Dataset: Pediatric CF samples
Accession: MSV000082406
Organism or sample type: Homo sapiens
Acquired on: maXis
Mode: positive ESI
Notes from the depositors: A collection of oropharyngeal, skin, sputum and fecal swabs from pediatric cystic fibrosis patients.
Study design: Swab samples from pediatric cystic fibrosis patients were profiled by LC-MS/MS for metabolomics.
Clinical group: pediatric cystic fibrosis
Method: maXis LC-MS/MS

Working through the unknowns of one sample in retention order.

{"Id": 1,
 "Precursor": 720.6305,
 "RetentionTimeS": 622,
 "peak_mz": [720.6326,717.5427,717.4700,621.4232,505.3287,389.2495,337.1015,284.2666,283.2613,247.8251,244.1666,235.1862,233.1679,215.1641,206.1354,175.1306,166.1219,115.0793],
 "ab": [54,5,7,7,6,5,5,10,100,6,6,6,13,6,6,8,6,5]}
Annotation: Tentative composition C41H86NO8+. This scan alone may not settle the call. Confidence 0.65.
Structure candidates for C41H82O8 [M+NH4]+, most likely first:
CCCCCCCCCCCCCCCC(=O)OCCOCCOCCOCCOCCOCCOCCCCCCCCCCCCC (34%)
something else (66%)

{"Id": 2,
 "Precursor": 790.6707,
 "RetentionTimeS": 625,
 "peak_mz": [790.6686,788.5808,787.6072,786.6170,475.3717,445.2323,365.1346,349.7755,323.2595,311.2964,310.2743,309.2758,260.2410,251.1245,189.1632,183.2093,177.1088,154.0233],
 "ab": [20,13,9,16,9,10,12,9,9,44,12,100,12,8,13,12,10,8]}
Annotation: Tentative composition C45H92NO9+. This scan alone may not settle the call.

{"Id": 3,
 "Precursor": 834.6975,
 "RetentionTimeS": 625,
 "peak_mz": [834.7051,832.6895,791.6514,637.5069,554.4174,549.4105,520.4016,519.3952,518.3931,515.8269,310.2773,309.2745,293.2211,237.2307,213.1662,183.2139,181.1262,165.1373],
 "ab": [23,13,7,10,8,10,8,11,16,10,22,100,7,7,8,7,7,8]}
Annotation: By mass alone: 165.1373 C10H17N2+.

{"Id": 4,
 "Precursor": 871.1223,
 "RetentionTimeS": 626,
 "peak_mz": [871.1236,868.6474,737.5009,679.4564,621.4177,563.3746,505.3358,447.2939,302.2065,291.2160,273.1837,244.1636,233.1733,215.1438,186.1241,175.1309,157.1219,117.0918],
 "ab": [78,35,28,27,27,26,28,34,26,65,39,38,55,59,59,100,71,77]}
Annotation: By mass alone: 157.1219 C9H17O2+.

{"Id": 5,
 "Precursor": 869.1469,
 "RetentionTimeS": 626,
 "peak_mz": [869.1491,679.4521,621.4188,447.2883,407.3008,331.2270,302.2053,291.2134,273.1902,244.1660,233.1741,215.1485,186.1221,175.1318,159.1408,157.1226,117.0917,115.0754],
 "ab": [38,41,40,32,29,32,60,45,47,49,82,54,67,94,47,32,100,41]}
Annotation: By mass alone: 157.1226 C9H17O2+, 115.0754 C6H11O2+.

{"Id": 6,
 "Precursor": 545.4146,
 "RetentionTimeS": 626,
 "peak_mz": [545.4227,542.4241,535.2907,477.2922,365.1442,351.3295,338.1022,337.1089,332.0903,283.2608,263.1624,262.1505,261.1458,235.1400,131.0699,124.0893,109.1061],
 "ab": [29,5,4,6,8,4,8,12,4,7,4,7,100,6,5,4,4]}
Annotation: Tentative composition C32H58NaO5+. This scan alone may not settle the call. Confidence 0.77.

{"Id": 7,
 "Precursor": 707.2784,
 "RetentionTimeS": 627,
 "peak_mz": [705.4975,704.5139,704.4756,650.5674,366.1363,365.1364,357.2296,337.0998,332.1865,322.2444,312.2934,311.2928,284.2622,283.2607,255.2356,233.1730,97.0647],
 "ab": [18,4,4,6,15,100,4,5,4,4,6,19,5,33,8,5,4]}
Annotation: Tentative composition C40H44NaO10+. This scan alone may not settle the call. Confidence 0.78.

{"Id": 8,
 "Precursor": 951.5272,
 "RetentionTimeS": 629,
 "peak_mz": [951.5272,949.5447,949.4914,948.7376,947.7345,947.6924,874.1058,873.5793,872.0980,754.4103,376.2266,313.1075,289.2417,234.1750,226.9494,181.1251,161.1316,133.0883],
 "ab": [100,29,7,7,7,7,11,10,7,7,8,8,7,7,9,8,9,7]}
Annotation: By mass alone: 161.1316 C12H17+.

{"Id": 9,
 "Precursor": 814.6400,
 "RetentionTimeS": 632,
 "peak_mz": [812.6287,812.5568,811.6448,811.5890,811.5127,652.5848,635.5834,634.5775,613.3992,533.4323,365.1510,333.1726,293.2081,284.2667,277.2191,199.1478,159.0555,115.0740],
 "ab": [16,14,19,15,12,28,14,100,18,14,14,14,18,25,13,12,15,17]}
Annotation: Neutral losses: C6H12O6 to 634.5775. Tentative composition C46H88NO10+. This scan alone may not settle the call.

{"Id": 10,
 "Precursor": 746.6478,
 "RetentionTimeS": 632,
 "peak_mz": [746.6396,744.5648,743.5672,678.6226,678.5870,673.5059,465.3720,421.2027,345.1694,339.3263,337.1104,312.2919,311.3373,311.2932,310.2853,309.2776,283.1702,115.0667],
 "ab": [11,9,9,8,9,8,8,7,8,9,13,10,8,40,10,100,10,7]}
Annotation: Tentative composition C43H88NO8+. This ion alone may not settle the call. Confidence 0.67.

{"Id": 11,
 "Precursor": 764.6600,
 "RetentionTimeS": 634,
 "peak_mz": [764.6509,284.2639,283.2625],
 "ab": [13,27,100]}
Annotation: Tentatively CCCCCCCCCCCCCCCC(=O)OCCOCCOCCOCCOCCOCCOCCOCCCCCCCCCCCCC or a related isomer (C43H86O9, [M+NH4]+). Confidence 0.52.
Structure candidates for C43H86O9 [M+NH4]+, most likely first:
CCCCCCCCCCCCCCCC(=O)OCCOCCOCCOCCOCCOCCOCCOCCCCCCCCCCCCC (52%)
something else (48%)

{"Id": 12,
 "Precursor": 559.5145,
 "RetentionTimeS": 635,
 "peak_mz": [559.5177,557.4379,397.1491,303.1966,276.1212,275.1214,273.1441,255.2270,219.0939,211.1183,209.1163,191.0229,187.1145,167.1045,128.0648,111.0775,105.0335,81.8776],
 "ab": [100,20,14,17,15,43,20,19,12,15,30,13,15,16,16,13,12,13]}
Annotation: Tentative composition C34H68N2NaO2+. This ion alone may not settle the call.

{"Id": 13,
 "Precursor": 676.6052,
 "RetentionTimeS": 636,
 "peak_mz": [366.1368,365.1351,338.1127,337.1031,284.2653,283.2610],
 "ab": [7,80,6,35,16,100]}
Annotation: [M+NH4]+ of C39H78O7; probably CCCCCCCCCCCCCCCC(=O)OCCOCCOCCOCCOCCOCCCCCCCCCCCCC or a near isomer.

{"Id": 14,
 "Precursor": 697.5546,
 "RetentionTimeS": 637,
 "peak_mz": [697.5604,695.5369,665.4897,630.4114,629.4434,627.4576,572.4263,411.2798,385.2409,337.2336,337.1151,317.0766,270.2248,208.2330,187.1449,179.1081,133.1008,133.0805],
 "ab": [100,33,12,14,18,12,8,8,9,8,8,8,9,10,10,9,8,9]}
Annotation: By mass alone: 133.1008 C10H13+.

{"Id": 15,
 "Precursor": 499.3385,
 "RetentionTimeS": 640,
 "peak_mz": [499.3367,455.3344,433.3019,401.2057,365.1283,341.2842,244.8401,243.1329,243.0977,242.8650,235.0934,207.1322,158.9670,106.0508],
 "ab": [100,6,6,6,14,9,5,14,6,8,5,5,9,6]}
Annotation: Tentative composition C29H48NaO5+. This ion alone may not settle the call.

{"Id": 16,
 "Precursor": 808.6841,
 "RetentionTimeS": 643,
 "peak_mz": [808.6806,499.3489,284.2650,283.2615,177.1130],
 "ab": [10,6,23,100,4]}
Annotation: Tentatively CCCCCCCCCCCCCCCC(=O)OCCOCCOCCOCCOCCOCCOCCOCCOCCCCCCCCCCCCC or a related isomer (C45H90O10, [M+NH4]+). This scan alone may not settle the call. Confidence 0.70.
Structure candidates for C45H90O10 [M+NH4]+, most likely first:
CCCCCCCCCCCCCCCC(=O)OCCOCCOCCOCCOCCOCCOCCOCCOCCCCCCCCCCCCC (70%)
something else (30%)

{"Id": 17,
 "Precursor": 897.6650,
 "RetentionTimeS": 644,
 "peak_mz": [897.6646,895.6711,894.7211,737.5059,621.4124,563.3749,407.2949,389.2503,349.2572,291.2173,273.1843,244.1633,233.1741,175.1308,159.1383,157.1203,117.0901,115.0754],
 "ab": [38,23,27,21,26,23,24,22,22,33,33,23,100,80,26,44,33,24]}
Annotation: By mass alone: 159.1383 C9H19O2+, 115.0754 C6H11O2+.

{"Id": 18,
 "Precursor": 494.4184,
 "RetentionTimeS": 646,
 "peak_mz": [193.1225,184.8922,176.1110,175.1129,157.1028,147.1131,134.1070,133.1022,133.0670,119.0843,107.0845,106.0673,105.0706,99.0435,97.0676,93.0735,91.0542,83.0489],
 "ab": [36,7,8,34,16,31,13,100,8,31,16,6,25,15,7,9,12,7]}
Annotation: Tentative composition C30H56NO4+. This scan alone may not settle the call.

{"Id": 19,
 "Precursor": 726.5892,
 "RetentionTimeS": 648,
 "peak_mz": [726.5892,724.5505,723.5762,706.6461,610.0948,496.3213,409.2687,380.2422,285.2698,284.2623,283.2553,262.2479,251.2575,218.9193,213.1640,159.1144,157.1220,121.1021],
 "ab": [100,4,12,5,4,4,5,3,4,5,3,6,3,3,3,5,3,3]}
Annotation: By mass alone: 157.1220 C9H17O2+.

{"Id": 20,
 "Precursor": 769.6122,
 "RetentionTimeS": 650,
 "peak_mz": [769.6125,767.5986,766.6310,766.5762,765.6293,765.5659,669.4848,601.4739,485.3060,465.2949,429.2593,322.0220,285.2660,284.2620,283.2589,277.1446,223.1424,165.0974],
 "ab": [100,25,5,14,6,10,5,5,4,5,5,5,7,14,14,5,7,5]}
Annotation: Tentative composition C43H86NaO9+. This ion alone may not settle the call.

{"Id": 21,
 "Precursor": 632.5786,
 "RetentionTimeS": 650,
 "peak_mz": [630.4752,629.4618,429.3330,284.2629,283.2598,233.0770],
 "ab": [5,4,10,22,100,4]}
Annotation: The ion is C37H78NO6+. This scan alone may not settle the call. Much of the strong signal is not assigned to this ion.

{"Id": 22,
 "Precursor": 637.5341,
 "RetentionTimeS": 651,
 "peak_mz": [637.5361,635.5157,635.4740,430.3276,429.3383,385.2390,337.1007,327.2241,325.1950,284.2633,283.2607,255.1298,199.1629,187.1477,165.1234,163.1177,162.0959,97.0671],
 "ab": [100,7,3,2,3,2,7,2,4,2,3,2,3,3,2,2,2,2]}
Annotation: Tentative composition C37H74NaO6+. This ion alone may not settle the call.

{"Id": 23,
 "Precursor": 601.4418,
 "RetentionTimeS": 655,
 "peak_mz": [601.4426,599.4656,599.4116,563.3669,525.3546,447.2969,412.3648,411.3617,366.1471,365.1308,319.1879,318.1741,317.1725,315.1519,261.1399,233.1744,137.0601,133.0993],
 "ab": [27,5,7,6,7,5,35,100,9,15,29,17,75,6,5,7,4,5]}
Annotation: Tentative composition C37H61O6+. This scan alone may not settle the call. Confidence 0.69.

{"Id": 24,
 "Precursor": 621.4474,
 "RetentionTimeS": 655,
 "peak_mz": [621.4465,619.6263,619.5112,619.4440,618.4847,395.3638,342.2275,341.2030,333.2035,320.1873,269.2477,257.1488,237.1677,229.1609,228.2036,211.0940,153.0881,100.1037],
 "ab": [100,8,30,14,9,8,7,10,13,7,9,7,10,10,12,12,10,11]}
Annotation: Tentative composition C38H62NaO5+. This ion alone may not settle the call.

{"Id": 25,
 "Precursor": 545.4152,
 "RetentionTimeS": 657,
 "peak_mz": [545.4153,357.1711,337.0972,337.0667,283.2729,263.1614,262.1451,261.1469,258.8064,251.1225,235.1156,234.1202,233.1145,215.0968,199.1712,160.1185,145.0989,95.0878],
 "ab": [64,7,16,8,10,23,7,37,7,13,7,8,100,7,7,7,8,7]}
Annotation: Likely formula C32H58O5 ([M+Na]+, ion C32H58NaO5+). This scan alone may not settle the call. Confidence 0.79.
